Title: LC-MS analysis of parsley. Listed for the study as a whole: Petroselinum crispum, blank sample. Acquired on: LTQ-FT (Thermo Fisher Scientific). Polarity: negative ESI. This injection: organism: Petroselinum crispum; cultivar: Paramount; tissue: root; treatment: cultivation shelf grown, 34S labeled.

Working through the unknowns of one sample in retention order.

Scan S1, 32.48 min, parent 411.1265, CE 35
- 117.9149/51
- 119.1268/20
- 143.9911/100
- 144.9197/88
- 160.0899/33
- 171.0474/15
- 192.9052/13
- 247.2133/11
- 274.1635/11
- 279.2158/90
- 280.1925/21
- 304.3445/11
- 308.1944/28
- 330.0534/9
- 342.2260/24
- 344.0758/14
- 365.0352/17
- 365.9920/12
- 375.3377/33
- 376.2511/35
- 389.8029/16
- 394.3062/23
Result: [M-H]- of C15H20N6O8; a weak lead is N6-Threonylcarbamoyladenosine, CC(O)C(NC(=O)Nc1ncnc2c1ncn2C1OC(CO)C(O)C1O)C(=O)O or something close to it. Much of the strong signal is not assigned to this ion.

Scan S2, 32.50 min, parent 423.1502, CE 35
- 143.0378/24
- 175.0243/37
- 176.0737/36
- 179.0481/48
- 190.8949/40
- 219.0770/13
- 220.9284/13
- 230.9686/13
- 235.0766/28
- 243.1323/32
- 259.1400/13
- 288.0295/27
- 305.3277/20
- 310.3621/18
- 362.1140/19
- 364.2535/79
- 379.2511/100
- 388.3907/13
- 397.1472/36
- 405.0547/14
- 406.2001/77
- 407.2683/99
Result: The ion is C17H27O12-. This scan alone may not settle the call. Much of the strong signal is not assigned to this ion.

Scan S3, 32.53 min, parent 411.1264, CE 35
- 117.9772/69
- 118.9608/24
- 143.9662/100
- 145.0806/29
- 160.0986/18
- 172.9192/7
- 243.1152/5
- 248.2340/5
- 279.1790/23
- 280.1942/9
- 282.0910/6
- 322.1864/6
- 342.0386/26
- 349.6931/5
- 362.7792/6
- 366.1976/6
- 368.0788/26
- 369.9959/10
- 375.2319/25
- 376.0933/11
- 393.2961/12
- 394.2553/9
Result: Ion formula probably C15H19N6O8-. This scan alone may not settle the call. Much of the strong signal is not assigned to this ion.

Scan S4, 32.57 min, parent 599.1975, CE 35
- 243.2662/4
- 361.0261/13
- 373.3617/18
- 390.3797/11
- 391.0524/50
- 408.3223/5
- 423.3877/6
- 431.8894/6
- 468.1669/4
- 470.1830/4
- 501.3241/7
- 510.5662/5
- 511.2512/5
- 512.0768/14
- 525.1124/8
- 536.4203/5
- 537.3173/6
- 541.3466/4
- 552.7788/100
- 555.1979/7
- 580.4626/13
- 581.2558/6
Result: Ion formula probably C27H35O15-. Much of the strong signal is not assigned to this ion.

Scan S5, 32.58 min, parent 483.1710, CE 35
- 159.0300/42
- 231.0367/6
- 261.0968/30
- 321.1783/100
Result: Ion formula probably C19H31O14-. This scan alone may not settle the call.

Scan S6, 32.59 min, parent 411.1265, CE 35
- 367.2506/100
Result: Ion formula probably C15H19N6O8-. This scan alone may not settle the call. Much of the strong signal is not assigned to this ion.

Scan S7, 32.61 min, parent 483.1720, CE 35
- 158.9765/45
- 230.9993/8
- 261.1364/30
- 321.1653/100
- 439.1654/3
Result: Ion formula probably C19H31O14-. This scan alone may not settle the call. Much of the strong signal is not assigned to this ion.

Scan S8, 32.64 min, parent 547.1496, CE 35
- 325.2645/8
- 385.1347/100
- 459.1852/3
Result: Ranked ion formulas (unconfirmed): C23H33O11P2-, score 0.65. If right, neutral C23H34O11P2, [M-H]-.
